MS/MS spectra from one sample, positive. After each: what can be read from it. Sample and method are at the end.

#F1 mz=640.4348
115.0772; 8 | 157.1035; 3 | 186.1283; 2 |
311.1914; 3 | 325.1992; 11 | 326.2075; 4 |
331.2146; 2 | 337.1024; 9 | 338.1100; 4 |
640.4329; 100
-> Ranked ion formulas (unconfirmed): C35H63NO7P+ (100% of fragment height). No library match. Retention 8.8 min.

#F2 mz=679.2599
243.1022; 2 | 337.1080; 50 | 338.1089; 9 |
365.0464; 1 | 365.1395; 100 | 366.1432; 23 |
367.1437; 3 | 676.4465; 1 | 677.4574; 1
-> Ranked ion formulas (unconfirmed): C33H43O15+ (93% of fragment height). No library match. Retention 8.8 min.

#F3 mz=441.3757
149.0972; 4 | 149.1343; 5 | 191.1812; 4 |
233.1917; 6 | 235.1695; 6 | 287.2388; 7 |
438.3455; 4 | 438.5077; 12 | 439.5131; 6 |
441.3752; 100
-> Composition C30H49O2+; not identified further. (p = 1.00). Retention 8.9 min.
Fragment ions: 149.0972 C10H13O+; 149.1343 C11H17+; 191.1812 C14H23+; 233.1917 C16H25O+; 235.1695 C15H23O2+; 287.2388 C20H31O+; 441.3752 C30H49O2+ (precursor)

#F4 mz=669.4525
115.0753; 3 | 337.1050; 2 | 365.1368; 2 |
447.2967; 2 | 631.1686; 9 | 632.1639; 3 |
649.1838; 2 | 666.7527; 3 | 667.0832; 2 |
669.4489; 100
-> Ion formula probably C35H67NaO8P+. Another ion of the same compound would help confirm this. Retention 9.0 min.

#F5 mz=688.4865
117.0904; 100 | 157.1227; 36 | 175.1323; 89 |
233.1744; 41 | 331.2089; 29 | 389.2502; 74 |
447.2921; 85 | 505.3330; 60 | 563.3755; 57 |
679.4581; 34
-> Formula: undetermined. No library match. Retention 9.0 min.

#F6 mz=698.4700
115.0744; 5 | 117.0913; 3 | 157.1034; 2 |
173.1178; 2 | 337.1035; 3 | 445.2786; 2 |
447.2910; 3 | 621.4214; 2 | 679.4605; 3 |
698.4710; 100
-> Ion formula probably C38H69NO8P+. A better scan would help confirm this. (p = 0.72). Retention 9.1 min.
Fragment ions: 115.0744 C6H11O2+; 117.0913 C6H13O2+; 157.1034 C12H13+; 173.1178 C9H17O3+; 447.2910 C23H44O6P+; 698.4710 C38H69NO8P+ (precursor)

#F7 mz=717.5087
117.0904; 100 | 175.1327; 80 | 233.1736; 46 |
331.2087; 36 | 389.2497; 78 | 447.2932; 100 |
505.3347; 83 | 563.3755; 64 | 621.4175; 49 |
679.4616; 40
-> Formula: undetermined. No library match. Retention 9.2 min.

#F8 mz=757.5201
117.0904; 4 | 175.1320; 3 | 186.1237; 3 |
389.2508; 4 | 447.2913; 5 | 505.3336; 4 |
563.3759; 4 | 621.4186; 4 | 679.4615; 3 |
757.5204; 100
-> Ion formula probably C42H75N2NaO6P+. Another ion of the same compound would help confirm this. (p = 0.86). Retention 9.4 min.
Fragment ions: 117.0904 C6H13O2+; 175.1320 C9H19O3+; 757.5204 C42H75N2NaO6P+ (precursor)

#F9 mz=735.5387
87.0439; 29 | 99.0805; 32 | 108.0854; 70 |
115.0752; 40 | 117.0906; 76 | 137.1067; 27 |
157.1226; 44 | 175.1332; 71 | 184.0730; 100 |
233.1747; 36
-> Ion formula probably C42H76N2O6P+. A better scan would help confirm this. (p = 0.88). Retention 9.4 min.
Fragment ions: 87.0439 C4H7O2+; 99.0805 C6H11O+; 115.0752 C6H11O2+; 117.0906 C6H13O2+; 137.1067 C8H13N2+; 157.1226 C9H17O2+; 175.1332 C9H19O3+; 184.0730 C5H15NO4P+

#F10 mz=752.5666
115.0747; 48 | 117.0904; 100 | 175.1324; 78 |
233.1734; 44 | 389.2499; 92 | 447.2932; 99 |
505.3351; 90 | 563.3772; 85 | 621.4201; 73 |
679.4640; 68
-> Ranked ion formulas (unconfirmed): C43H78NO9+ (88% of fragment height). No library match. Retention 9.5 min.

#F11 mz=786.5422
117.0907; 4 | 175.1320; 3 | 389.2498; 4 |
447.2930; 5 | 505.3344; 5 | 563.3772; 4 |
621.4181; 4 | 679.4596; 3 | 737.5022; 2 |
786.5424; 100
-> Probably PC O-36:6, C44H78NO7P, as [M+Na]+. Another ion of the same compound would help confirm this. (p = 0.76). Retention 9.6 min.
Fragment ions: 117.0907 C6H13O2+; 175.1320 C9H19O3+; 786.5424 C44H78NNaO7P+ (precursor)

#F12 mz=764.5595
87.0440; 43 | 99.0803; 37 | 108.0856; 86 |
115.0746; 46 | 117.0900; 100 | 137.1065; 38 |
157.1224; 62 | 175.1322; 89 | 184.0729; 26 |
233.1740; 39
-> Probably PC O-36:6, C44H78NO7P, as [M+H]+. A better scan would help confirm this. (p = 0.70). Retention 9.6 min.
Fragment ions: 87.0440 C4H7O2+; 99.0803 C6H11O+; 115.0746 C6H11O2+; 117.0900 C6H13O2+; 157.1224 C9H17O2+; 175.1322 C9H19O3+; 184.0729 C5H15NO4P+; 233.1740 C12H25O4+

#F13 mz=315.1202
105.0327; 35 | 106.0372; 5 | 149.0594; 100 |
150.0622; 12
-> Likely Diethylene glycol dibenzoate, O=C(OCCOCCOC(=O)c1ccccc1)c1ccccc1 (C18H18O5, [M+H]+). A better scan would help confirm this. (p = 0.81). Retention 9.7 min.
Fragment ions: 105.0327 C7H5O+ benzoyl; 149.0594 C9H9O2+ (*CCOC(=O)c1ccccc1)
Candidates for C18H18O5 [M+H]+, with the chance of each: Diethylene glycol dibenzoate, O=C(OCCOCCOC(=O)c1ccccc1)c1ccccc1 0.81; something else 0.19

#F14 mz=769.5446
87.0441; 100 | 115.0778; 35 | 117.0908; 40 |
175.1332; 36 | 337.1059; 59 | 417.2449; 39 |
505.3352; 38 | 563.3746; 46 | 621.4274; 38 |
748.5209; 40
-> By mass alone: 87.0441 C4H7O2+. Formula: undetermined. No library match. Retention 9.8 min.

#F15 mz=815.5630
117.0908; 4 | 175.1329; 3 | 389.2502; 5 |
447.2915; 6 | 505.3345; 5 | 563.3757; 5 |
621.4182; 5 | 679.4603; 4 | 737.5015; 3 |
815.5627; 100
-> Ion formula probably C46H81NaO8P+. Another ion of the same compound would help confirm this. (p = 0.82). Retention 9.8 min.
Fragment ions: 117.0908 C6H13O2+; 175.1329 C9H19O3+; 815.5627 C46H81NaO8P+ (precursor)

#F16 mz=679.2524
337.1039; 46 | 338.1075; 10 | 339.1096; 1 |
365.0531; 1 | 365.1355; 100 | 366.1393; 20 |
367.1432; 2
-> Ranked ion formulas (unconfirmed): C40H39O10+ (100% of fragment height). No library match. Retention 9.9 min.

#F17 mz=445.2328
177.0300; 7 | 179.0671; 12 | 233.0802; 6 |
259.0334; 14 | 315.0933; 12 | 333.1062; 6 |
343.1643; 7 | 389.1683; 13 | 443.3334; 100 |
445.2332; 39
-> Ion formula probably C20H39NaO7P+. Some main peaks are unassigned, so the spectrum may be mixed. Retention 9.9 min.

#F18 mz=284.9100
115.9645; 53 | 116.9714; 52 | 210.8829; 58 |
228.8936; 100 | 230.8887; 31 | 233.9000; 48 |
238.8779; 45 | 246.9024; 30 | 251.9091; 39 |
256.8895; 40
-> Reads as inorganic or metal-containing ion. (p = 0.80). Retention 10.5 min.

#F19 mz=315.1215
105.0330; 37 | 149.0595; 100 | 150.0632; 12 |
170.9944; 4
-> Tentatively Diethylene glycol dibenzoate, O=C(OCCOCCOC(=O)c1ccccc1)c1ccccc1 (C18H18O5, [M+H]+). A better scan would help confirm this. (p = 0.62). Retention 10.6 min.
Fragment ions: 105.0330 C7H5O+; 149.0595 C9H9O2+
Candidates for C18H18O5 [M+H]+, with the chance of each: Diethylene glycol dibenzoate, O=C(OCCOCCOC(=O)c1ccccc1)c1ccccc1 0.62; something else 0.38

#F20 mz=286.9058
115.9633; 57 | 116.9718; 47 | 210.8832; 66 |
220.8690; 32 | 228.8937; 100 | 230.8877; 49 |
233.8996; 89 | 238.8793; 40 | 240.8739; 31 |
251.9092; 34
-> Reads as inorganic or metal-containing ion. (p = 0.80). Retention 10.6 min.

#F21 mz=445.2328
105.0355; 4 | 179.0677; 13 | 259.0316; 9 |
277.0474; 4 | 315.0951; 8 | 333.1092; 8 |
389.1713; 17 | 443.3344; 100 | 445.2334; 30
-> Ion formula probably C20H39NaO7P+. Some main peaks are unassigned, so the spectrum may be mixed. Retention 10.6 min.

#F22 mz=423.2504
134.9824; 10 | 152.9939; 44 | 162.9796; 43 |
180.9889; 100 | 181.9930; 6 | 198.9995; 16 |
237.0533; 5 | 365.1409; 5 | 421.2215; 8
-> Tentatively dibutyl 2-dibutoxyphosphorylbutanedioate, CCCCOC(=O)CC(C(=O)OCCCC)P(=O)(OCCCC)OCCCC (C20H39O7P, [M+H]+). A better scan would help confirm this. (p = 0.55). Retention 10.8 min.
Fragment ions: 152.9939 C3H6O5P+; 162.9796 C4H4O5P+; 180.9889 C4H6O6P+; 198.9995 C4H8O7P+; 237.0533 C8H14O6P+
Candidates for C20H39O7P [M+H]+, with the chance of each: dibutyl 2-dibutoxyphosphorylbutanedioate, CCCCOC(=O)CC(C(=O)OCCCC)P(=O)(OCCCC)OCCCC 0.55; something else 0.45

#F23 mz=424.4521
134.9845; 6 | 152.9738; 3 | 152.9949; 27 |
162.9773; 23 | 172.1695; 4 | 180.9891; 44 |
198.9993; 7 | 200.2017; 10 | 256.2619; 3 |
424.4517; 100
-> Composition C28H58NO+; not identified further. A better scan would help confirm this. Retention 10.9 min.

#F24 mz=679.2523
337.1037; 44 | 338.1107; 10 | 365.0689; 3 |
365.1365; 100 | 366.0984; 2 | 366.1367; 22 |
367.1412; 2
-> Ranked ion formulas (unconfirmed): C40H39O10+ (100% of fragment height). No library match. Retention 11.0 min.

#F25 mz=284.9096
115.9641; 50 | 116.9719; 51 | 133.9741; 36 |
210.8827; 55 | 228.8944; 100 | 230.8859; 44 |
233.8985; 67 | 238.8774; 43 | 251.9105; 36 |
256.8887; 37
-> Reads as inorganic or metal-containing ion. (p = 0.80). Retention 11.1 min.

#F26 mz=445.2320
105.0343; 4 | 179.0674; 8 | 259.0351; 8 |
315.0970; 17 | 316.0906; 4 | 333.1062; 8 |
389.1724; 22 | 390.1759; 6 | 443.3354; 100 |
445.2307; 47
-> Ion formula probably C20H39NaO7P+. Retention 11.1 min.

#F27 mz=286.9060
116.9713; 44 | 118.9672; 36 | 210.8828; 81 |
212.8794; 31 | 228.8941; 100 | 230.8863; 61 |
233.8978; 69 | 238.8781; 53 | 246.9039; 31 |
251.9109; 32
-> Reads as inorganic or metal-containing ion. (p = 0.80). Retention 11.1 min.

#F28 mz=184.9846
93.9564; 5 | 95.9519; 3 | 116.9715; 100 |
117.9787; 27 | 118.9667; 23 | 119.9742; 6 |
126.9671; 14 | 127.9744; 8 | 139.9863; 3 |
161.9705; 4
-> Reads as inorganic or metal-containing ion. (p = 0.80). Retention 11.2 min.

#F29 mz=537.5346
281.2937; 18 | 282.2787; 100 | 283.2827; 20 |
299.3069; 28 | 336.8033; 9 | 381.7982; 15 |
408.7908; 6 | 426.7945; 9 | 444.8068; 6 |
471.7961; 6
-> [M+H]+ of C34H68N2O2; a weak lead is N-[2-(hexadecanoylamino)ethyl]hexadecanamide, CCCCCCCCCCCCCCCC(=O)NCCNC(=O)CCCCCCCCCCCCCCC or something close to it. Class: Fatty Acyls. A better scan would help confirm this. (p = 0.53). Retention 11.3 min.
Fragment ions: 281.2937 C18H37N2+; 282.2787 C18H36NO+; 299.3069 C18H39N2O+
Candidates for C34H68N2O2 [M+H]+, with the chance of each: N-[2-(hexadecanoylamino)ethyl]hexadecanamide, CCCCCCCCCCCCCCCC(=O)NCCNC(=O)CCCCCCCCCCCCCCC 0.53; something else 0.47

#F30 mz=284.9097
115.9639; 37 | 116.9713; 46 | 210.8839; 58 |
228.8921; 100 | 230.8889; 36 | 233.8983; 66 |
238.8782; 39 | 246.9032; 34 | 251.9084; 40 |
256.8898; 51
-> Reads as inorganic or metal-containing ion. (p = 0.80). Retention 11.7 min.

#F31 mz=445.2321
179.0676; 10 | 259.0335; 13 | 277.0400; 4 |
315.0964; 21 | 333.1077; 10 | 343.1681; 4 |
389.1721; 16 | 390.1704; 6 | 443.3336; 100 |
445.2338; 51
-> Ion formula probably C20H39NaO7P+. Retention 11.7 min.

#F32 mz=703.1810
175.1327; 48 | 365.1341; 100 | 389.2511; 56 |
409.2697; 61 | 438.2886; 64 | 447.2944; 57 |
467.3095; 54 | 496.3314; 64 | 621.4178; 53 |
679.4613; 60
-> Formula: undetermined. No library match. Retention 11.8 min.

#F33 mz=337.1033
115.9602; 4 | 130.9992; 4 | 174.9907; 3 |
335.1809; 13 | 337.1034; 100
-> Ion formula probably C27H13+. Possibly formed in the source. Retention 11.8 min.

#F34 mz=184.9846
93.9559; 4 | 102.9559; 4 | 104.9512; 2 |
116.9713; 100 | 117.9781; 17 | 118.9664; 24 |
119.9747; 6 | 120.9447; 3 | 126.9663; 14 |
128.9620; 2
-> Reads as inorganic or metal-containing ion. (p = 0.80). Retention 11.8 min.

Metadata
Organism: Homo sapiens
Acquired on: maXis
Preparation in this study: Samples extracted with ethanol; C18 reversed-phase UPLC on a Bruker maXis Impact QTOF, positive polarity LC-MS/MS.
Clinical group: healthy late preterm infant
Material: feces
Method: C18 RP-UPLC maXis Impact positive mode
